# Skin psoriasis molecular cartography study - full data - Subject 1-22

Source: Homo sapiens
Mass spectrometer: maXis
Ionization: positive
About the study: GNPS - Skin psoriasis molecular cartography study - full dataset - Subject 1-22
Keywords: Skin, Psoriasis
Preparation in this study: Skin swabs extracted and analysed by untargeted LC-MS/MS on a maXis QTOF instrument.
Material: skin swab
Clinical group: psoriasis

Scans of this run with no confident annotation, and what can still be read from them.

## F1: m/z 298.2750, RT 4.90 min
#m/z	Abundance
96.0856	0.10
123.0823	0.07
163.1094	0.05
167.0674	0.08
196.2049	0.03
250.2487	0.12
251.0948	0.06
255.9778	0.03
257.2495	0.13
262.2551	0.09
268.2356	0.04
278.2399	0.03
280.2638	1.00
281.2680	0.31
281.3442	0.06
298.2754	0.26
Likely formula C18H35NO2 ([M+H]+, ion C18H36NO2+). A better scan would help confirm this.
Peak formulas, by exact mass: 280.2638: C18H34NO+; 298.2754: precursor

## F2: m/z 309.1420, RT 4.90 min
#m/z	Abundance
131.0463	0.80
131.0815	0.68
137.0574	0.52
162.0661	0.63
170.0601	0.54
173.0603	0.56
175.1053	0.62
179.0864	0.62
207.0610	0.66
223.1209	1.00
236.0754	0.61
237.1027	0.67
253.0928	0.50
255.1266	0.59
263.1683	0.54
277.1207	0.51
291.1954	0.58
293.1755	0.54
No annotation.

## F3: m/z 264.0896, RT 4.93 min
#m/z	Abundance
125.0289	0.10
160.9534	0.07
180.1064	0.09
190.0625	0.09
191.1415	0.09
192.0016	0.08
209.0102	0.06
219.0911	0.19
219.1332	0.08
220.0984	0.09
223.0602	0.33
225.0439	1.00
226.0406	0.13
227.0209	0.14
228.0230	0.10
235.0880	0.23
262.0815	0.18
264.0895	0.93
Reads as siloxane background ion. A better scan would help confirm this.

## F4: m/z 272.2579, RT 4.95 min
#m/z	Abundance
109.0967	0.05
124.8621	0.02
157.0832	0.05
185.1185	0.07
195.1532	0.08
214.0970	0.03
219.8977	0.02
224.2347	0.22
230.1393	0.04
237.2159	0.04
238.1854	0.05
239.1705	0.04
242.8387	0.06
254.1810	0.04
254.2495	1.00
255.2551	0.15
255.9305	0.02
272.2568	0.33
Likely formula C16H33NO2 ([M+H]+, ion C16H34NO2+). A better scan would help confirm this.
Peak formulas, by exact mass: 254.2495: C16H32NO+; 272.2568: precursor

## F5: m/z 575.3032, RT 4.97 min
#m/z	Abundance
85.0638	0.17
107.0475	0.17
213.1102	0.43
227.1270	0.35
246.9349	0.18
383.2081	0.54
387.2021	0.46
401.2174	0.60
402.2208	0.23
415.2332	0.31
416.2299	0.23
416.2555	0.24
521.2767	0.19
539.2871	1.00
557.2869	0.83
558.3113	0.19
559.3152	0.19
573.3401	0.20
Ion formula C28H47O12+; adduct and structure open. A better scan would help confirm this.

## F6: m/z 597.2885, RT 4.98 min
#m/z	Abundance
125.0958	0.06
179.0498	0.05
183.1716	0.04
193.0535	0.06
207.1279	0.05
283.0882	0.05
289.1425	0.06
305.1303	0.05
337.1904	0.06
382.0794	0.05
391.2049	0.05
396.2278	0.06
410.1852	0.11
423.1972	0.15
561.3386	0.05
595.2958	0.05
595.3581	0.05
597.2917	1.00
Ion formula C28H46NaO12+; adduct and structure open. Another ion of the same compound would help confirm this.

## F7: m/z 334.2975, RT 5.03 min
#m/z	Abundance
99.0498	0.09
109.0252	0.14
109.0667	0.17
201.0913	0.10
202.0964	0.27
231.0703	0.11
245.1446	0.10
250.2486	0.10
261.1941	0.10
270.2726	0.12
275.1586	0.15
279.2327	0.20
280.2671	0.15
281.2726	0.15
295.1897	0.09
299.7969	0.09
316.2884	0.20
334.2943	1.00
Best ion formula, uncertain: C18H40NO4+. A better scan would help confirm this.

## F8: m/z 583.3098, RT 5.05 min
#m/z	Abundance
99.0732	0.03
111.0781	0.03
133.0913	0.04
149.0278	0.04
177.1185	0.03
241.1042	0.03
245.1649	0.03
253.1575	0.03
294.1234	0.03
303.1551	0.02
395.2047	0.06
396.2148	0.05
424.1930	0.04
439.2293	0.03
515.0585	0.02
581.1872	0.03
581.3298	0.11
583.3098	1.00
Best ion formula, uncertain: C28H48NaO11+. Another ion of the same compound would help confirm this.
